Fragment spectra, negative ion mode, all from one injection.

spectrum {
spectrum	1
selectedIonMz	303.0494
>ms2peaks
108.0215 : 1
135.0298 : 100
267.0718 : 40 C10H11N4O5- (loss of HCl)
}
Likely Inosine, O=c1nc[nH]c2c1ncn2C1OC(CO)C(O)C1O (C10H12N4O5, [M+Cl]-). Confidence 0.78. RT 216 s.
Chance of each structure for C10H12N4O5 [M+Cl]-: Inosine, O=c1nc[nH]c2c1ncn2C1OC(CO)C(O)C1O 0.78; something else 0.22

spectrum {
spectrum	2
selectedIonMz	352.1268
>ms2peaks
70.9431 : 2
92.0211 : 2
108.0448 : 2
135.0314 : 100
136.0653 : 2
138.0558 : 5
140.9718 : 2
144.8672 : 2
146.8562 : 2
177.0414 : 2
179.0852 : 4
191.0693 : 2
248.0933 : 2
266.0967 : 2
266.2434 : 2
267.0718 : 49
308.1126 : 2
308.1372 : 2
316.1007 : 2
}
No confident formula. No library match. RT 216 s.

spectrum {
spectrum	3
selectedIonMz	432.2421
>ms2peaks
79.9551 : 6
80.9697 : 36
86.0228 : 6
92.9318 : 6
94.9255 : 12
121.9867 : 12
135.0281 : 6 C8H7S-
149.9768 : 6
152.8851 : 6
263.2393 : 24 C18H31O-
281.2536 : 12
306.2803 : 24 C20H36NO-
307.2795 : 6
350.2712 : 35 C21H36NO3- (loss of H2O3S)
352.1277 : 6
388.2495 : 12 C20H38NO4S- (loss of CO2)
432.2390 : 100 C21H38NO6S- precursor
}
Best ion formula, uncertain: C21H38NO6S-. Confidence 0.61. RT 216 s.

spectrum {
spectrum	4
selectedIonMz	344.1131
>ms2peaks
41.9954 : 6
43.0003 : 6
72.0100 : 37 C2H2NO2-
74.0223 : 6
86.0255 : 12 C3H4NO2-
92.9251 : 12
93.0308 : 12
96.9197 : 6
119.0498 : 31 C8H7O-
125.0696 : 12
135.0283 : 12
135.0446 : 12 C8H7O2-
143.0450 : 12
162.0533 : 12
163.0332 : 12
176.0726 : 24 C10H10NO2-
180.0645 : 24
192.0653 : 100 C10H10NO3-
238.0671 : 12
282.1241 : 42
300.1248 : 12 C17H18NO4- (loss of CO2)
310.1709 : 12
}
Ion C18H18NO6-, likely [M-H]- of C18H19NO6; structure open. Confidence 0.81. RT 217 s.

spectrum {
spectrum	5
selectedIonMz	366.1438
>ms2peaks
72.0040 : 50
72.0124 : 25
74.0247 : 75 C2H4NO2-
80.9635 : 50
106.0388 : 25
107.0497 : 25 C7H7O-
119.0483 : 50
131.0447 : 25 C4H7N2O3-
135.0414 : 25 C3H7N2O4-
162.0533 : 25
163.0368 : 25
176.0670 : 25 C5H10N3O4-
180.0570 : 25 C11H6N3-
180.0740 : 50
192.0633 : 50
193.1007 : 25 C15H13-
214.0977 : 25 C12H12N3O-
221.0387 : 25
237.0903 : 100
282.1123 : 75 C17H16NO3- (loss of C3H4N2O)
282.1312 : 25
}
Ion C20H20N3O4-, likely [M-H]- of C20H21N3O4; structure open. Confidence 0.71. RT 217 s.
Chance of each structure for C20H21N3O4 [M-H]-: YW dipeptide, NC(Cc1ccc(O)cc1)C(=O)NC(Cc1c[nH]c2ccccc12)C(=O)O 0.44; Tryptophyltyrosine, NC(Cc1c[nH]c2ccccc12)C(=O)NC(Cc1ccc(O)cc1)C(=O)O 0.16; something else 0.40

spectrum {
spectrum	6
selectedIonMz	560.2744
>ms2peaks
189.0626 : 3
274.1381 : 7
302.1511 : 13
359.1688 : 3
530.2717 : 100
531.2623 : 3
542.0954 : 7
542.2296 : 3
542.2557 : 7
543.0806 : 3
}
Best ion formula, uncertain: C24H48ClNO9P-. This ion alone may not settle the call. RT 217 s.

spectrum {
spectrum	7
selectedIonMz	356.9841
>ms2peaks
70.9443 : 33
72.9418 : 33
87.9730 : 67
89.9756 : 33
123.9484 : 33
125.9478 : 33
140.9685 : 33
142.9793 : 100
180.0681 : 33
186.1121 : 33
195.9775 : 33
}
Likely inorganic or metal-containing ion. Confidence 0.65. RT 218 s.

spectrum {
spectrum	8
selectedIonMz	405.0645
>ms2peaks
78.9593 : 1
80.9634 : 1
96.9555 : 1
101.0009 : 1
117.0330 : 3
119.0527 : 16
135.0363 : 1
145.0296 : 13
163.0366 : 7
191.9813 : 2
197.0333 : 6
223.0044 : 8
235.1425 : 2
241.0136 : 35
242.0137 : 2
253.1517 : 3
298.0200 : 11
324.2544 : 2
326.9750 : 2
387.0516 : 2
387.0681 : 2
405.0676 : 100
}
No confident formula. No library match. RT 218 s.

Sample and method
Source: Homo sapiens
Acquired on: ABI Sciex 6600 TripleTOF
Study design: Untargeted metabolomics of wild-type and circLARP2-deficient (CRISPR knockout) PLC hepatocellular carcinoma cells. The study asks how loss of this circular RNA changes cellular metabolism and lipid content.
Material: Cultured cells
Strain: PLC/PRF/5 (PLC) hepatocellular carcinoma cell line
Genotype: wild type
Sample: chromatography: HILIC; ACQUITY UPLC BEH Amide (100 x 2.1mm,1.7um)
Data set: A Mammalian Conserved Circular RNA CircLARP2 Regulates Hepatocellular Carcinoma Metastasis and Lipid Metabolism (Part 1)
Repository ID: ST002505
